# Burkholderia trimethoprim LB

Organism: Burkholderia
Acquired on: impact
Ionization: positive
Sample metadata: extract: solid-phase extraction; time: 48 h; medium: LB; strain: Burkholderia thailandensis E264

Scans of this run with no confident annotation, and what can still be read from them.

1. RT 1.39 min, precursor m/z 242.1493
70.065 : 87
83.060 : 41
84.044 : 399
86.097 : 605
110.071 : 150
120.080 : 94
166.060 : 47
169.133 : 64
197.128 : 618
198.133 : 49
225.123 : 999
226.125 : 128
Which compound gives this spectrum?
Tentatively CC(C)CC1NC(=O)C(CCC(N)=O)NC1=O or a related isomer (C11H19N3O3, [M+H]+). Class: Carboxylic acids and derivatives. Confidence 0.51.
Peak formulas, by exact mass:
  225.123 C11H17N2O3+ (NH3 lost)
  197.128 C10H17N2O2+ (CH3NO lost)
  169.133 C9H17N2O+ (C2H3NO2 lost)
  110.071 C5H8N3+ (C6H12O3 lost)
  86.097 C5H12N+ (C6H8N2O3 lost)
  84.044 C4H6NO+ (C7H14N2O2 lost)
  83.060 C4H7N2+ (C7H13NO3 lost)
  70.065 C4H8N+ (C7H12N2O3 lost)
Chance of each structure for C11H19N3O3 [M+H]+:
  CC(C)CC1NC(=O)C(CCC(N)=O)NC1=O, p=51%
  3-(5-butan-2-yl-3,6-dioxopiperazin-2-yl)propanamide, CCC(C)C1NC(=O)C(CCC(N)=O)NC1=O (in silico), p=4%
  not listed, p=45%

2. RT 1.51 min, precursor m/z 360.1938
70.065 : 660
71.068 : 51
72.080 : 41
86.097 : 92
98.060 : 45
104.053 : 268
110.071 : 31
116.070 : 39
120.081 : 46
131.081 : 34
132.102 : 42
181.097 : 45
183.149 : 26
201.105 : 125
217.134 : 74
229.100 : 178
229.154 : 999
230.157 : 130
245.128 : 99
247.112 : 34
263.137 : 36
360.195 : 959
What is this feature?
Likely formula C16H29N3O4S ([M+H]+, ion C16H30N3O4S+). Confidence 0.77.
Peak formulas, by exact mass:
  360.195 C16H30N3O4S+ (precursor)
  245.128 C14H17N2O2+ (C2H13NO2S lost)
  229.100 C10H17N2O2S+ (C6H13NO2 lost)
  201.105 C9H17N2OS+ (C7H13NO3 lost)
  181.097 C9H13N2O2+ (C7H17NO2S lost)
  132.102 C6H14NO2+
  104.053 C4H10NS+
  98.060 C5H8NO+
  86.097 C5H12N+
  72.080 C4H10N+
  70.065 C4H8N+
Chance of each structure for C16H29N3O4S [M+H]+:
  Met-Pro-Ile, CCC(C)C(NC(=O)C1CCCN1C(=O)C(N)CCSC)C(=O)O, p=19%
  Met-Pro-Leu, CSCCC(N)C(=O)N1CCCC1C(=O)NC(CC(C)C)C(=O)O, p=8%
  Met-Ile-Pro, CCC(C)C(NC(=O)C(N)CCSC)C(=O)N1CCCC1C(=O)O, p=7%
  Met-Leu-Pro, CSCCC(N)C(=O)NC(CC(C)C)C(=O)N1CCCC1C(=O)O, p=3%
  not listed, p=63%

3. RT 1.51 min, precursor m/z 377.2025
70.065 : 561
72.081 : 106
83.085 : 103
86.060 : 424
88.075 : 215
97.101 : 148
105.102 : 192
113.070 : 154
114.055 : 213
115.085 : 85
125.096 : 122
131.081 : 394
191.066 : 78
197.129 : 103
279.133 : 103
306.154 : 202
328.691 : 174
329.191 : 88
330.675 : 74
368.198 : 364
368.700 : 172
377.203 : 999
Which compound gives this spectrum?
Fragments with one fitting formula: 115.085 C5H11N2O+, 105.102 C4H13N2O+, 97.101 C7H13+, 88.075 C4H10NO+, 86.060 C4H8NO+, 83.085 C6H11+, 72.081 C4H10N+, 70.065 C4H8N+. Commonly read as 70.065 (proline immonium), though other structures fit. Formula candidates: C15H29N4O7+ (score 0.16, explains 83%). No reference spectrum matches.

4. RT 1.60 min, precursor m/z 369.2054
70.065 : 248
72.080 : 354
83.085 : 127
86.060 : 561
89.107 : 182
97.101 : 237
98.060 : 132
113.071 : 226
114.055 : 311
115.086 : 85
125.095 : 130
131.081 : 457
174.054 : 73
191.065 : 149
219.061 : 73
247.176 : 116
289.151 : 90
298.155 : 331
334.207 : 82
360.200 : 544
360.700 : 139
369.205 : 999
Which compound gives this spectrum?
Fragments with one fitting formula: 115.086 C5H11N2O+, 97.101 C7H13+, 89.107 C4H13N2+, 86.060 C4H8NO+, 83.085 C6H11+, 72.080 C4H10N+, 70.065 C4H8N+. Commonly read as 70.065 (proline immonium), though other structures fit. No formula scored well. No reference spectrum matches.

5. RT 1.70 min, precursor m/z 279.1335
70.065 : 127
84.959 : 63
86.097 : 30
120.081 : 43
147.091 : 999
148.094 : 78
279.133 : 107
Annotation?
[M+H]+ of C14H18N2O4, probably alpha-ribazole, Cc1cc2ncn(C3OC(CO)C(O)C3O)c2cc1C. Class: Nucleoside and nucleotide analogues. Confidence 0.81.
Peak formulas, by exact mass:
  279.133 C14H19N2O4+ (precursor)
  147.091 C9H11N2+ (C5H8O4 lost)
  70.065 C4H8N+
Chance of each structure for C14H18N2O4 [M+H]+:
  alpha-ribazole, Cc1cc2ncn(C3OC(CO)C(O)C3O)c2cc1C, p=81%
  not listed, p=19%

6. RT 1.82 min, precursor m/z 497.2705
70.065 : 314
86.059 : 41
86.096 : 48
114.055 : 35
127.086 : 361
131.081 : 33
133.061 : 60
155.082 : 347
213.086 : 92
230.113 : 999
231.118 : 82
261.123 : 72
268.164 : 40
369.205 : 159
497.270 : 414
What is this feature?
Tentatively CCC(C)C(NC(=O)C1CCCN1C(=O)CN)C(=O)N1CCCC1C(=O)NC(CC(N)=O)C(=O)O or a related isomer (C22H36N6O7, [M+H]+). Class: Polypeptides. Confidence 0.52.
Peak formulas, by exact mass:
  497.270 C22H37N6O7+ (precursor)
  261.123 C14H17N2O3+
  230.113 C9H16N3O4+
  155.082 C7H11N2O2+
  133.061 C4H9N2O3+
  127.086 C6H11N2O+
  86.096 C5H12N+
  86.059 C4H8NO+
  70.065 C4H8N+
Chance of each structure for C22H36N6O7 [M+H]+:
  CCC(C)C(NC(=O)C1CCCN1C(=O)CN)C(=O)N1CCCC1C(=O)NC(CC(N)=O)C(=O)O, p=20%
  CC(C)CC(NC(=O)C1CCCN1C(=O)CN)C(=O)N1CCCC1C(=O)NC(CC(N)=O)C(=O)O (in silico), p=6%
  not listed, p=74%

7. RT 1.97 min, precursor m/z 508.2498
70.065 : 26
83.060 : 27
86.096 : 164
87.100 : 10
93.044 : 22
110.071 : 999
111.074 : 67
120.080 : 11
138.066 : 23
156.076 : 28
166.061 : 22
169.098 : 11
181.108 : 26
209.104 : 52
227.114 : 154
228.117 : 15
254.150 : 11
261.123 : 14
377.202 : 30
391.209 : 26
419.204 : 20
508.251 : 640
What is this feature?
Likely formula C22H33N7O7 ([M+H]+, ion C22H34N7O7+). Class: Polypeptides. A better scan would help confirm this. Confidence 0.89.
Peak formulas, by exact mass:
  508.251 C22H34N7O7+ (precursor)
  110.071 C5H8N3+
  86.096 C5H12N+
Chance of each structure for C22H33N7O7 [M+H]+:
  CCC(C)C(NC(=O)CNC(=O)C1CCC(=O)N1)C(=O)NC(Cc1cnc[nH]1)C(=O)NC(C)C(=O)O (in silico), p=17%
  not listed, p=83%

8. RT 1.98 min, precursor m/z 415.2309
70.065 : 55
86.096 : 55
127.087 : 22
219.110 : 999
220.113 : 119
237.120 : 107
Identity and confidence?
Tentative composition C20H32N4NaO4+. Confidence 0.80.
Peak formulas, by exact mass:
  86.096 C5H12N+
  70.065 C4H8N+

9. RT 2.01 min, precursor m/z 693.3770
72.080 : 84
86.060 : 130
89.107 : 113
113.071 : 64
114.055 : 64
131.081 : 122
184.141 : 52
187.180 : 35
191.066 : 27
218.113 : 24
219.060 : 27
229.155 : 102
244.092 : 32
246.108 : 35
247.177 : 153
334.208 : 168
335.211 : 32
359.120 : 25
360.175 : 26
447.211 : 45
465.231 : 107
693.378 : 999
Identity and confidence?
Tentative composition C28H53N8O12+. Confidence 0.74.
Peak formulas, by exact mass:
  693.378 C28H53N8O12+ (precursor)
  247.177 C10H23N4O3+
  187.180 C10H23N2O+
  131.081 C5H11N2O2+
  114.055 C5H8NO2+
  113.071 C5H9N2O+
  89.107 C4H13N2+
  86.060 C4H8NO+
  72.080 C4H10N+

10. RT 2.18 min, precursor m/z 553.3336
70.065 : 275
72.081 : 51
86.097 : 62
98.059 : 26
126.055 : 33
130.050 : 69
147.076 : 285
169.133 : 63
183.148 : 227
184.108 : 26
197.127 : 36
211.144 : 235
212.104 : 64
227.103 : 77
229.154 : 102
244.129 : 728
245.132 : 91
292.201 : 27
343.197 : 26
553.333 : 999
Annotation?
Tentatively CC(C)CC(N)C(=O)N1CCCC1C(=O)NC(C(=O)N1CCCC1C(=O)NC(CCC(N)=O)C(=O)O)C(C)C or a related isomer (C26H44N6O7, [M+H]+). Confidence 0.54.
Peak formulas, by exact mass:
  553.333 C26H45N6O7+ (precursor)
  244.129 C10H18N3O4+
  212.104 C9H14N3O3+
  169.133 C9H17N2O+
  147.076 C5H11N2O3+
  130.050 C5H8NO3+
  126.055 C6H8NO2+
  86.097 C5H12N+
  72.081 C4H10N+
  70.065 C4H8N+
Chance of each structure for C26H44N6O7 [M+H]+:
  CC(C)CC(N)C(=O)N1CCCC1C(=O)NC(C(=O)N1CCCC1C(=O)NC(CCC(N)=O)C(=O)O)C(C)C, p=54%
  not listed, p=46%

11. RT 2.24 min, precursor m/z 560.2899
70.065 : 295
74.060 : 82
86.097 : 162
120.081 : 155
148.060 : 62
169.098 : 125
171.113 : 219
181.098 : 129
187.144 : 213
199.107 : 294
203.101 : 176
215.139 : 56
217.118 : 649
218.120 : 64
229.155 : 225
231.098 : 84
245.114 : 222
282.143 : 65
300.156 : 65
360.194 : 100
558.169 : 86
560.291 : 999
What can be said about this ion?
Likely formula C24H41N5O10 ([M+H]+, ion C24H42N5O10+). A better scan would help confirm this. Confidence 0.86.
Peak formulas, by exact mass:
  560.291 C24H42N5O10+ (precursor)
  360.194 C12H30N3O9+
  245.114 C10H17N2O5+
  217.118 C9H17N2O4+
  215.139 C10H19N2O3+
  203.101 C8H15N2O4+
  199.107 C9H15N2O3+
  187.144 C9H19N2O2+
  181.098 C9H13N2O2+
  171.113 C8H15N2O2+
  169.098 C8H13N2O2+
  86.097 C5H12N+
  74.060 C3H8NO+
  70.065 C4H8N+
Chance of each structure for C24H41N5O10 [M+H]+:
  CCC(C)C(NC(=O)C(CCC(=O)O)NC(=O)C(N)C(C)O)C(=O)N1CCCC1C(=O)NC(C(=O)O)C(C)O (in silico), p=10%
  CC(C)CC(NC(=O)C(CCC(=O)O)NC(=O)C(N)C(C)O)C(=O)N1CCCC1C(=O)NC(C(=O)O)C(C)O (in silico), p=6%
  not listed, p=84%

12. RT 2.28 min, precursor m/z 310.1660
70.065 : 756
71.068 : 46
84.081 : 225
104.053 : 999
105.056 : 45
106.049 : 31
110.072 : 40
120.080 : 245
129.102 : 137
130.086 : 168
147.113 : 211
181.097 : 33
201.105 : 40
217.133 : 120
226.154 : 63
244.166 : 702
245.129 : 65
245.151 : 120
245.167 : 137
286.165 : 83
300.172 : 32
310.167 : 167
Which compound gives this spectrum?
Fragments with one fitting formula: 84.081 C5H10N+, 70.065 C4H8N+. Commonly read as 84.081 (lysine or pipecolate immonium), 70.065 (proline immonium), though other structures fit. No formula scored well. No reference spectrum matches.

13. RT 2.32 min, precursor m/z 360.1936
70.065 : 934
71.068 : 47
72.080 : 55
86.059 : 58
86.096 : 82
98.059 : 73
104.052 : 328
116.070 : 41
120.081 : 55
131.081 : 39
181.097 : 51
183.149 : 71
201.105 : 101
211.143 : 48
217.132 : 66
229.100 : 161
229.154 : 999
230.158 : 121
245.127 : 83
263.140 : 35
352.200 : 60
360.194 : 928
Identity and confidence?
Likely formula C16H29N3O4S ([M+H]+, ion C16H30N3O4S+). Confidence 0.76.
Peak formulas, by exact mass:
  360.194 C16H30N3O4S+ (precursor)
  245.127 C14H17N2O2+ (C2H13NO2S lost)
  229.100 C10H17N2O2S+ (C6H13NO2 lost)
  217.132 C13H17N2O+ (C3H13NO3S lost)
  201.105 C9H17N2OS+ (C7H13NO3 lost)
  181.097 C9H13N2O2+ (C7H17NO2S lost)
  116.070 C5H10NO2+
  104.052 C4H10NS+
  98.059 C5H8NO+
  86.096 C5H12N+
  86.059 C4H8NO+
  72.080 C4H10N+
  70.065 C4H8N+
Chance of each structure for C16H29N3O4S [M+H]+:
  Met-Pro-Ile, CCC(C)C(NC(=O)C1CCCN1C(=O)C(N)CCSC)C(=O)O, p=19%
  Met-Pro-Leu, CSCCC(N)C(=O)N1CCCC1C(=O)NC(CC(C)C)C(=O)O, p=8%
  Met-Ile-Pro, CCC(C)C(NC(=O)C(N)CCSC)C(=O)N1CCCC1C(=O)O, p=7%
  Met-Leu-Pro, CSCCC(N)C(=O)NC(CC(C)C)C(=O)N1CCCC1C(=O)O, p=3%
  not listed, p=63%

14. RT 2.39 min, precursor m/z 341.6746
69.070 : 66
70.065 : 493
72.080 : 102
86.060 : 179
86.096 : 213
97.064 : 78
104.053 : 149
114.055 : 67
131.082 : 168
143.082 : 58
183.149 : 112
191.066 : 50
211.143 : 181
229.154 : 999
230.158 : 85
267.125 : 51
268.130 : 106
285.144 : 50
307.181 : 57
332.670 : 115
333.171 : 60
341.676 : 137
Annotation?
Fragments with one fitting formula: 86.096 C5H12N+, 86.060 C4H8NO+, 72.080 C4H10N+, 70.065 C4H8N+, 69.070 C5H9+. Commonly read as 86.096 (leucine or isoleucine immonium), 70.065 (proline immonium), though other structures fit. No formula scored well. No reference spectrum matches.

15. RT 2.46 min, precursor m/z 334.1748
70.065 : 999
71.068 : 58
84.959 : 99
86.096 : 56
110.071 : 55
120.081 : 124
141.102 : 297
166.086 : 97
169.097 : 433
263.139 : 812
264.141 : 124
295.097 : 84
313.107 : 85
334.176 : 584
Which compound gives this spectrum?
Tentatively Ala-Pro-Phe, CC(N)C(=O)N1CCCC1C(=O)NC(Cc1ccccc1)C(=O)O or a related isomer (C17H23N3O4, [M+H]+). Class: Polypeptides. Confidence 0.53.
Peak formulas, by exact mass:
  334.176 C17H24N3O4+ (precursor)
  263.139 C14H19N2O3+ (C3H5NO lost)
  169.097 C8H13N2O2+ (C9H11NO2 lost)
  166.086 C9H12NO2+ (C8H12N2O2 lost)
  141.102 C7H13N2O+ (C10H11NO3 lost)
  110.071 C5H8N3+
  86.096 C5H12N+
  70.065 C4H8N+
Chance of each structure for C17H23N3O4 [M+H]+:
  Ala-Pro-Phe, CC(N)C(=O)N1CCCC1C(=O)NC(Cc1ccccc1)C(=O)O, p=53%
  not listed, p=47%
